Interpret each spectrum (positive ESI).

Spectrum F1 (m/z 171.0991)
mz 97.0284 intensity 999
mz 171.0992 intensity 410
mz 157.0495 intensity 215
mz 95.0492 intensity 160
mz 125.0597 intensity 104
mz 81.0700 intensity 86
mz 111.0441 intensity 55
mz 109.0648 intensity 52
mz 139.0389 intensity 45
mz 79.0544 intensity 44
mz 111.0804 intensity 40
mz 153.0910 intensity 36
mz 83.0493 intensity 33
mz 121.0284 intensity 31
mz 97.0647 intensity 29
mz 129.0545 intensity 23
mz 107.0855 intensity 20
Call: Ion formula probably C7H16NaO3+. This ion alone may not settle the call. Some main peaks are unassigned, so the spectrum may be mixed. RT 3.3 min.

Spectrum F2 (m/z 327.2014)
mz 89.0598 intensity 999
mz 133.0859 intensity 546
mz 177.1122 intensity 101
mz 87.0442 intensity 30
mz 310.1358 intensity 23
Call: [M+H]+ of C14H30O8; a weak lead is heptaethylene glycol, OCCOCCOCCOCCOCCOCCOCCO or something close to it. (p = 0.69). RT 3.3 min.
Annotated peaks: 177.1122: C8H17O4+; 89.0598: C4H9O2+
Candidates for C14H30O8 [M+H]+, with the chance of each: 0.14 heptaethylene glycol, OCCOCCOCCOCCOCCOCCOCCO; 0.86 something else

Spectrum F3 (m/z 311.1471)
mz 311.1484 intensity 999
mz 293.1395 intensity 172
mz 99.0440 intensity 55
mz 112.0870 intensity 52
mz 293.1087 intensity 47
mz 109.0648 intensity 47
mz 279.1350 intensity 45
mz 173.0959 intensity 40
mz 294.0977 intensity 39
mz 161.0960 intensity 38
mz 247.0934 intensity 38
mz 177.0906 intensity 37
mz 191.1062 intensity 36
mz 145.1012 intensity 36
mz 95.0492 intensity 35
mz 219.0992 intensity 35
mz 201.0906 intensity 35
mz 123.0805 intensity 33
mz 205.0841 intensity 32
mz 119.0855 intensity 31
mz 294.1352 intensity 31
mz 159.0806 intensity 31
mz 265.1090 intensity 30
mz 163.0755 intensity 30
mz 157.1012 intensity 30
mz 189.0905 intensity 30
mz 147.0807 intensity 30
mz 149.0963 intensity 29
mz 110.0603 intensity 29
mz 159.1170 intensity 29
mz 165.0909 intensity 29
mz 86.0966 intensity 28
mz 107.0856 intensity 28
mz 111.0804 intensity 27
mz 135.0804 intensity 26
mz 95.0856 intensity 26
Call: By mass alone: 159.1170 C12H15+, 157.1012 C12H13+, 145.1012 C11H13+, 119.0855 C9H11+, 112.0870 C5H10N3+, 111.0804 C7H11O+, 110.0603 C6H8NO+, 109.0648 C7H9O+, 107.0856 C8H11+, 99.0440 C5H7O2+, 95.0856 C7H11+, 95.0492 C6H7O+, 86.0966 C5H12N+. Commonly read as 86.0966 (leucine or isoleucine immonium), though other structures fit. Formula: undetermined. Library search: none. RT 3.3 min.

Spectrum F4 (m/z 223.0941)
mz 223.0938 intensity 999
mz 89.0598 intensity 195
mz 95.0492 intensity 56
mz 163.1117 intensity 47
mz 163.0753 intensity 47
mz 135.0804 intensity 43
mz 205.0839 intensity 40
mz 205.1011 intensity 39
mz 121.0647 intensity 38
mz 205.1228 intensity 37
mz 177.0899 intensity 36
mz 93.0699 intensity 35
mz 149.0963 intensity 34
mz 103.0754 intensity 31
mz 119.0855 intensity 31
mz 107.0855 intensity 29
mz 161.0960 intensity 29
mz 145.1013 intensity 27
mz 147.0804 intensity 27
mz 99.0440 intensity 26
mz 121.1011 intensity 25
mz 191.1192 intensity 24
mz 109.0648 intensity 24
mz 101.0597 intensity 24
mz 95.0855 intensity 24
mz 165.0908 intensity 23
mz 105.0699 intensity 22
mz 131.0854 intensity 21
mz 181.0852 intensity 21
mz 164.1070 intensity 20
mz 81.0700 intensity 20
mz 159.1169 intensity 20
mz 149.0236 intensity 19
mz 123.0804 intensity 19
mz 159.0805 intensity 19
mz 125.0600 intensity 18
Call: Ion formula probably C10H16NaO4+. This ion alone may not settle the call. (p = 0.75). RT 3.3 min.
Annotated peaks: 223.0938: precursor; 205.0839: C10H14NaO3+ (loss of H2O); 181.0852: C10H13O3+ (loss of H3NaO); 165.0908: C10H13O2+ (loss of H3NaO2); 163.0753: C10H11O2+ (loss of H5NaO2); 147.0804: C10H11O+ (loss of H5NaO3); 131.0854: C10H11+ (loss of H5NaO4); 125.0600: C7H9O2+ (loss of C3H7NaO2); 121.0647: C8H9O+; 119.0855: C9H11+; 109.0648: C7H9O+; 107.0855: C8H11+; 105.0699: C8H9+; 103.0754: C5H11O2+; 101.0597: C5H9O2+; 99.0440: C5H7O2+; 95.0855: C7H11+; 95.0492: C6H7O+; 93.0699: C7H9+; 89.0598: C4H9O2+; 81.0700: C6H9+

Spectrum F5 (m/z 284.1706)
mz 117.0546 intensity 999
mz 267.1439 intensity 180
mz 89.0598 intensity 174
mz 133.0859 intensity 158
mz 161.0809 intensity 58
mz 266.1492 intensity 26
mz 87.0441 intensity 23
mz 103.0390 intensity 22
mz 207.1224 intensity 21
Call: Tentatively COC(=O)COCCOCCOCCOCCO (C11H22O7, [M+NH4]+). Likely class: Carboxylic acids and derivatives. (p = 0.69). RT 3.4 min.
Annotated peaks: 267.1439: C11H23O7+ (loss of NH3); 117.0546: C5H9O3+; 89.0598: C4H9O2+
Candidates for C11H22O7 [M+NH4]+, with the chance of each: 0.69 COC(=O)COCCOCCOCCOCCO; 0.31 something else

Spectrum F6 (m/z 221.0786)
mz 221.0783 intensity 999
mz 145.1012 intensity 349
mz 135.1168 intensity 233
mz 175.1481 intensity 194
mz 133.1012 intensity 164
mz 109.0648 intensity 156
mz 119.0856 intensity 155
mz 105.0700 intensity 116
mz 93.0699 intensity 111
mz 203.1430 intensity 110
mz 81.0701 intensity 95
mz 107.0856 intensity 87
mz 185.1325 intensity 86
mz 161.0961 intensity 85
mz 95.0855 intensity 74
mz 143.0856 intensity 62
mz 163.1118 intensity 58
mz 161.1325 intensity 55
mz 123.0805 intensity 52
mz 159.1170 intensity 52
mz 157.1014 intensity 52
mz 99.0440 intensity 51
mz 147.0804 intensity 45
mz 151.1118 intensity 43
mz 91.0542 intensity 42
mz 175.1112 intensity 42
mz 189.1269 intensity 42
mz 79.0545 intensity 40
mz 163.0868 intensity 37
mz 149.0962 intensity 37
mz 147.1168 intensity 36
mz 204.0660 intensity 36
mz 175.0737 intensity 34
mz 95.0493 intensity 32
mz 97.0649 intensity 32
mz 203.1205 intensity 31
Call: Ion formula probably C10H14NaO4+. This ion alone may not settle the call. RT 3.4 min.

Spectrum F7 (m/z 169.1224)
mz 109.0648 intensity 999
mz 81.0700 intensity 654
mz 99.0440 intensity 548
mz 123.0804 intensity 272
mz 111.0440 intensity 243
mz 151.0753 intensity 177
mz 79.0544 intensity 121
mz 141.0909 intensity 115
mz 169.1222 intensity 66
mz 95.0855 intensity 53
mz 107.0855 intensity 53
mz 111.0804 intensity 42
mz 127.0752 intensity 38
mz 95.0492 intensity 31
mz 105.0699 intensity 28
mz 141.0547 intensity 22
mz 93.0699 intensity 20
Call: Likely formula C10H16O2 ([M+H]+, ion C10H17O2+). (p = 0.89). RT 3.5 min.
Annotated peaks: 169.1222: precursor; 141.0909: C8H13O2+ (loss of C2H4); 111.0804: C7H11O+ (loss of C3H6O); 111.0440: C6H7O2+ (loss of C4H10); 109.0648: C7H9O+ (loss of C3H8O); 107.0855: C8H11+ (loss of C2H6O2); 99.0440: C5H7O2+ (loss of C5H10); 95.0855: C7H11+ (loss of C3H6O2); 81.0700: C6H9+ (loss of C4H8O2); 79.0544: C6H7+ (loss of C4H10O2)
Candidates for C10H16O2 [M+H]+, with the chance of each: 0.05 diosphenol, CC1=C(O)C(=O)C(C(C)C)CC1; 0.05 Geranic acid, CC(C)=CCCC(C)=CC(=O)O; 0.04 Massoia lactone, CCCCCC1CC=CC(=O)O1; 0.86 something else

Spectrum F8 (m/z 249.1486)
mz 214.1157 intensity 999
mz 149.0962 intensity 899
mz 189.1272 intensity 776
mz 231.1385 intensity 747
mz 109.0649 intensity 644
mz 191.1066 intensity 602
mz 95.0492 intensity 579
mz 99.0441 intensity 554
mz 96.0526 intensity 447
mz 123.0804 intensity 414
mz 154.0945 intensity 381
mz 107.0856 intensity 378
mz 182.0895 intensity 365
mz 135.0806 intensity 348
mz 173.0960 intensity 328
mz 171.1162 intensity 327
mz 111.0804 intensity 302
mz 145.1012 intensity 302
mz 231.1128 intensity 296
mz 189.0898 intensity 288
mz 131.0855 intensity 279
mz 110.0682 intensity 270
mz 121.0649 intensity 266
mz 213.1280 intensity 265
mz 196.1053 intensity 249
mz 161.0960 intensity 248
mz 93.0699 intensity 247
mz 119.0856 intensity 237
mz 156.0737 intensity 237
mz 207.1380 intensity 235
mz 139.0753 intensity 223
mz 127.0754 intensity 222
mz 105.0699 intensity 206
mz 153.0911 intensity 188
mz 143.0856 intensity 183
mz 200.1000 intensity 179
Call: Ion formula C15H21O3+; adduct and structure open. (p = 1.00). RT 3.5 min.
Annotated peaks: 231.1385: C15H19O2+ (loss of H2O); 213.1280: C15H17O+ (loss of 2 H2O); 207.1380: C13H19O2+ (loss of C2H2O); 191.1066: C12H15O2+ (loss of C3H6O); 189.1272: C13H17O+ (loss of C2H4O2); 173.0960: C12H13O+ (loss of C3H8O2); 171.1162: C13H15+ (loss of C2H6O3); 161.0960: C11H13O+ (loss of C4H8O2); 153.0911: C9H13O2+ (loss of C6H8O); 145.1012: C11H13+; 143.0856: C11H11+; 139.0753: C8H11O2+; 131.0855: C10H11+; 127.0754: C7H11O2+; 121.0649: C8H9O+; 119.0856: C9H11+; 111.0804: C7H11O+; 109.0649: C7H9O+; 107.0856: C8H11+; 105.0699: C8H9+; 99.0441: C5H7O2+; 95.0492: C6H7O+; 93.0699: C7H9+

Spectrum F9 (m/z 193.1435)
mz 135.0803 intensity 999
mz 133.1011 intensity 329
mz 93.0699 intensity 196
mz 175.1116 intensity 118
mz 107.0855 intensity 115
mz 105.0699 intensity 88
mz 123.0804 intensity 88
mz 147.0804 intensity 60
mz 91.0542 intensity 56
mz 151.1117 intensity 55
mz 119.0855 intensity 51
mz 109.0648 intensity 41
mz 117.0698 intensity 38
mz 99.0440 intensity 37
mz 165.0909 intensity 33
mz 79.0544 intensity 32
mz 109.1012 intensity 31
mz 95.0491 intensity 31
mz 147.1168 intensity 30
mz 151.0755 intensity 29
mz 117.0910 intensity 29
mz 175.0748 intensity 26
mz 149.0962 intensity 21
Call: Likely formula C9H20O4 ([M+H]+, ion C9H21O4+). Some main peaks are unassigned, so the spectrum may be mixed. RT 3.5 min.

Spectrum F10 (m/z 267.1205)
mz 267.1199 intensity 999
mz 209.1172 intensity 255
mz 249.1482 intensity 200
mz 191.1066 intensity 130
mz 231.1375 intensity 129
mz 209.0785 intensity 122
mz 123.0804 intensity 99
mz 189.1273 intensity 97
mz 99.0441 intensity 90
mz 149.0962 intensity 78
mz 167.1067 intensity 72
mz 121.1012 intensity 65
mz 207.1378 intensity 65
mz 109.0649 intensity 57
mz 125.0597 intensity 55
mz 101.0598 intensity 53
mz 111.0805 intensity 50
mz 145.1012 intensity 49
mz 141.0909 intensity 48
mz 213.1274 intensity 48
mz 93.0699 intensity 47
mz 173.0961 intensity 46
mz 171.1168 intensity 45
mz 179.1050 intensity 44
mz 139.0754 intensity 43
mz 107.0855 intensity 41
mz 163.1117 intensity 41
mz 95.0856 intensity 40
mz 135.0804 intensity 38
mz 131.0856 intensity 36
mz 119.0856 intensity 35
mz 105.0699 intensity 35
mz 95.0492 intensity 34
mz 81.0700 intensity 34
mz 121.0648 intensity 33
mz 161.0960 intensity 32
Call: Likely formula C12H20O5 ([M+Na]+, ion C12H20NaO5+). (p = 0.87). RT 3.5 min.
Annotated peaks: 267.1199: precursor; 209.1172: C12H17O3+ (loss of H3NaO2); 209.0785: C9H14NaO4+ (loss of C3H6O); 191.1066: C12H15O2+ (loss of H5NaO3); 179.1050: C9H16NaO2+ (loss of C3H4O3); 173.0961: C12H13O+ (loss of H7NaO4); 167.1067: C10H15O2+; 163.1117: C11H15O+; 161.0960: C11H13O+; 145.1012: C11H13+; 141.0909: C8H13O2+; 139.0754: C8H11O2+; 131.0856: C10H11+; 125.0597: C7H9O2+; 121.0648: C8H9O+; 119.0856: C9H11+; 111.0805: C7H11O+; 109.0649: C7H9O+; 107.0855: C8H11+; 105.0699: C8H9+; 101.0598: C5H9O2+; 99.0441: C5H7O2+; 95.0856: C7H11+; 95.0492: C6H7O+; 93.0699: C7H9+; 81.0700: C6H9+

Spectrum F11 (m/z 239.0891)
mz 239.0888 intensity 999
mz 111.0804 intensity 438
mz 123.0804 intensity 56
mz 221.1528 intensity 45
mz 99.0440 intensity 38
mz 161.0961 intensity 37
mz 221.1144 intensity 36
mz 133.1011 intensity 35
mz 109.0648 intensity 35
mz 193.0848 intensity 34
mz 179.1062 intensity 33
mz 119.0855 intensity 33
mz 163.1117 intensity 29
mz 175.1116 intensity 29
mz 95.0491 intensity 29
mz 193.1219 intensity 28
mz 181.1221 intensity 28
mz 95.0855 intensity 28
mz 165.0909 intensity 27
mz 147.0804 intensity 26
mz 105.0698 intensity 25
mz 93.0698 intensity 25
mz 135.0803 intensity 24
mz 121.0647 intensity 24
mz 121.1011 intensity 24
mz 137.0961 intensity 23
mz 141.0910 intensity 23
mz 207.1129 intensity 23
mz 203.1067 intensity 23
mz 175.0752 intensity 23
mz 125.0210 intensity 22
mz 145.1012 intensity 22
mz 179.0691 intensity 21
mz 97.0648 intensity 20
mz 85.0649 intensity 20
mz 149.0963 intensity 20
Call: Likely formula C10H16O5 ([M+Na]+, ion C10H16NaO5+). (p = 0.83). RT 3.5 min.
Annotated peaks: 239.0888: precursor; 165.0909: C10H13O2+ (loss of H3NaO3); 147.0804: C10H11O+ (loss of H5NaO4); 141.0910: C8H13O2+ (loss of C2H3NaO3); 137.0961: C9H13O+; 125.0210: C4H6NaO3+; 121.0647: C8H9O+; 119.0855: C9H11+; 111.0804: C7H11O+; 109.0648: C7H9O+; 105.0698: C8H9+; 99.0440: C5H7O2+; 97.0648: C6H9O+; 95.0855: C7H11+; 95.0491: C6H7O+; 93.0698: C7H9+; 85.0649: C5H9O+

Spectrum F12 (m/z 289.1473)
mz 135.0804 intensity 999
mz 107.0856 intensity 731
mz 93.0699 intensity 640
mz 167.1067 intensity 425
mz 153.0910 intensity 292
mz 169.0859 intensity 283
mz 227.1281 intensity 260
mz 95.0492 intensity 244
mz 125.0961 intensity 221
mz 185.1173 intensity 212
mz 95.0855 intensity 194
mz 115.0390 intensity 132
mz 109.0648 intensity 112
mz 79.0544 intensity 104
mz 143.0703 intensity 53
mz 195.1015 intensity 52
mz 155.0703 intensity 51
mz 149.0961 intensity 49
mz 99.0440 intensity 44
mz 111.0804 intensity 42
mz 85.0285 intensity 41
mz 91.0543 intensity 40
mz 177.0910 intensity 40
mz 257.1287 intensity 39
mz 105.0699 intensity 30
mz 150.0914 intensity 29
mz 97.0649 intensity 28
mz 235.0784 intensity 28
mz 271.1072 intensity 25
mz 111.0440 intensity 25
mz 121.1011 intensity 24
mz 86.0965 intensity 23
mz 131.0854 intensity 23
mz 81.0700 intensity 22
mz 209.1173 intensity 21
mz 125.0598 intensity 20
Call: Ranked ion formulas (unconfirmed): C14H25O4S+ (100% of fragment height). If right, neutral C14H24O4S, [M+H]+. Assuming C14H25O4S+: peaks explained: 227.1281 C12H19O4+, 195.1015 C11H15O3+, 185.1173 C10H17O3+, 169.0859 C9H13O3+, 167.1067 C10H15O2+, 155.0703 C8H11O3+, 153.0910 C9H13O2+, 143.0703 C7H11O3+, 125.0961 C8H13O+, 115.0390 C5H7O3+, 111.0804 C7H11O+, 109.0648 C7H9O+, 107.0856 C8H11+, 99.0440 C5H7O2+, 95.0855 C7H11+, 95.0492 C6H7O+, 93.0699 C7H9+, 91.0543 C7H7+, 85.0285 C4H5O2+, 79.0544 C6H7+. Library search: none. RT 3.6 min.

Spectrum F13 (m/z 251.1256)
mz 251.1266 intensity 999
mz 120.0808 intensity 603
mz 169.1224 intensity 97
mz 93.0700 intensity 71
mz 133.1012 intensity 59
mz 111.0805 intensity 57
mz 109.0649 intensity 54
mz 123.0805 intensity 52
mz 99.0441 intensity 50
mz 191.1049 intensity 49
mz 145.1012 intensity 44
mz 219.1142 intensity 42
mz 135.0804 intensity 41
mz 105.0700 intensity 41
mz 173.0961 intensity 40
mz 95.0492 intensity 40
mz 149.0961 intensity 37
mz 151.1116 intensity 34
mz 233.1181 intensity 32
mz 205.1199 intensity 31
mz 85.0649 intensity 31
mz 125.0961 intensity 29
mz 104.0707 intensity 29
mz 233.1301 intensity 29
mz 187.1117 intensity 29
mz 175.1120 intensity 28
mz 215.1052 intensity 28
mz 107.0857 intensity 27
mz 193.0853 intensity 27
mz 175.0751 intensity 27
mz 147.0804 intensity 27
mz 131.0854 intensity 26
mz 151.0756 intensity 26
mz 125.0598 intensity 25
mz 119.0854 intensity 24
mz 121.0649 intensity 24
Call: By mass alone: 169.1224 C10H17O2+, 151.1116 C10H15O+, 120.0808 C8H10N+, 111.0805 C7H11O+, 109.0649 C7H9O+, 99.0441 C5H7O2+, 95.0492 C6H7O+, 93.0700 C7H9+, 85.0649 C5H9O+. Commonly read as 120.0808 (phenylalanine immonium), though other structures fit. Formula: undetermined. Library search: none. RT 3.6 min.

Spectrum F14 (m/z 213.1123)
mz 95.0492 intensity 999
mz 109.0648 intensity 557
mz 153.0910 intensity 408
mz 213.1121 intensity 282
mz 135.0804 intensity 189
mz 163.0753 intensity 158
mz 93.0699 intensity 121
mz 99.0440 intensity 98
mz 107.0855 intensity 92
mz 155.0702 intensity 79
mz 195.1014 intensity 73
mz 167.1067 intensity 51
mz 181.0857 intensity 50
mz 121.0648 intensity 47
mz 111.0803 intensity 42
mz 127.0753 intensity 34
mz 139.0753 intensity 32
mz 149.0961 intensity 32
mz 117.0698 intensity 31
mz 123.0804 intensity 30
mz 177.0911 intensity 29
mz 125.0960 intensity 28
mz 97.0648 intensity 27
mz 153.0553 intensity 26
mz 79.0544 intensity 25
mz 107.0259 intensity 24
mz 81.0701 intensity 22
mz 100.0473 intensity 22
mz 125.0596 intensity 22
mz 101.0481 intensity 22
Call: Ion formula C11H17O4+; adduct and structure open. This scan alone may not settle the call. (p = 0.97). RT 3.6 min.
Annotated peaks: 213.1121: precursor; 195.1014: C11H15O3+ (loss of H2O); 181.0857: C10H13O3+ (loss of CH4O); 167.1067: C10H15O2+ (loss of CH2O2); 163.0753: C10H11O2+ (loss of CH6O2); 155.0702: C8H11O3+ (loss of C3H6O); 153.0910: C9H13O2+ (loss of C2H4O2); 121.0648: C8H9O+ (loss of C3H8O3); 111.0803: C7H11O+; 109.0648: C7H9O+; 107.0855: C8H11+; 99.0440: C5H7O2+; 95.0492: C6H7O+; 93.0699: C7H9+

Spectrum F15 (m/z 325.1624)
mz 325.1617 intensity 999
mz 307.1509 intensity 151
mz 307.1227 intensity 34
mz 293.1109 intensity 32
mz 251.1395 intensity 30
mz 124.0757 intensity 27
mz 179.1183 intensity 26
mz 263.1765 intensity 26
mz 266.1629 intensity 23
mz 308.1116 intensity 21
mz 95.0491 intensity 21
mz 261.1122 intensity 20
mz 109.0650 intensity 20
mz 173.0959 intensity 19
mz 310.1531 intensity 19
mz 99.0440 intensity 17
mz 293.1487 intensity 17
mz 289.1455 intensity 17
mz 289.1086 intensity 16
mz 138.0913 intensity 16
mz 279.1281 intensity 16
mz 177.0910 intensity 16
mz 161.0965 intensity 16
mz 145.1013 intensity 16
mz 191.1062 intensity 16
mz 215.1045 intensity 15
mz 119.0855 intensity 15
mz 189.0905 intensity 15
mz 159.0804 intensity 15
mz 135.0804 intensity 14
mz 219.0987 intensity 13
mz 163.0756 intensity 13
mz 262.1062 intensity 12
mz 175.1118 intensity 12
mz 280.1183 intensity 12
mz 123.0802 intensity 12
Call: Ion formula probably C15H26NaO6+. RT 3.6 min.

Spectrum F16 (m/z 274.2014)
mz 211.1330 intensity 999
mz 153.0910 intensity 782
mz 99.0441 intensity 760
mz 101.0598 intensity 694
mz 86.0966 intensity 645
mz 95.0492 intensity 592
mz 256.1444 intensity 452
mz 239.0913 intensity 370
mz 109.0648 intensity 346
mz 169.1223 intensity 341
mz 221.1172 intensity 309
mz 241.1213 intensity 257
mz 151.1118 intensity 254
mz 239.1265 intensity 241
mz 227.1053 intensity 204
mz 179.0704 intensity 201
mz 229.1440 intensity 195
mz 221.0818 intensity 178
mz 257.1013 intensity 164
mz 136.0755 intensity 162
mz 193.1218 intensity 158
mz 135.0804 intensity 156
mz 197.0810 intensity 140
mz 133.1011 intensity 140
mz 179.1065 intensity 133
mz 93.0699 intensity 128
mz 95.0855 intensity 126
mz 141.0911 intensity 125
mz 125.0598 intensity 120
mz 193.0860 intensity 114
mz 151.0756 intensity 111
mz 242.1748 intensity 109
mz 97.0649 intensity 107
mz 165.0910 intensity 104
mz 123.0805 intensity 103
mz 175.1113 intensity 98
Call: Ion formula C14H28NO4+; adduct and structure open. This scan alone may not settle the call. (p = 0.92). RT 3.6 min.
Annotated peaks: 242.1748: C13H24NO3+ (loss of CH4O); 229.1440: C12H21O4+ (loss of C2H7N); 211.1330: C12H19O3+ (loss of C2H9NO); 193.1218: C12H17O2+ (loss of C2H11NO2); 179.1065: C11H15O2+ (loss of C3H13NO2); 175.1113: C12H15O+ (loss of C2H13NO3); 169.1223: C10H17O2+; 141.0911: C8H13O2+; 125.0598: C7H9O2+; 109.0648: C7H9O+; 101.0598: C5H9O2+; 99.0441: C5H7O2+; 97.0649: C6H9O+; 95.0855: C7H11+; 95.0492: C6H7O+; 93.0699: C7H9+

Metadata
Source given for the study: environmental samples
Mass spectrometer: Q Exactive
Preparation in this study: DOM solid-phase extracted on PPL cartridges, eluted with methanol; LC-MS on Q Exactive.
Extract: PPL solid-phase extraction, methanol
Setting: water depth 2 m
Material: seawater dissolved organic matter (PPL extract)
Study: DOM - Patagonia Fjord
